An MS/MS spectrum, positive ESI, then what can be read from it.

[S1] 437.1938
# intermediate
245.1651; 81.0701 [C6H9+]; 95.0856 [C7H11+]; 145.1015 [C11H13+]; 107.0858 [C8H11+]; 194.0819; 109.1013 [C8H13+]; 135.1171 [C10H15+]; 93.0700 [C7H9+]
# dominant
437.1940 [C24H30NaO6+ precursor]
Annotation: Ion formula probably C24H30NaO6+. A better scan would help confirm this. Confidence 0.79. RT = 289 s

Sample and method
Sample origin: Homo sapiens
Mass spectrometer: Q Exactive
Run details: material form: lyophilized; material: feces; extract: methanol-water (1:1); method: Q Exactive, C18 reverse phase, positive mode; treatment: vegan diet
Dataset: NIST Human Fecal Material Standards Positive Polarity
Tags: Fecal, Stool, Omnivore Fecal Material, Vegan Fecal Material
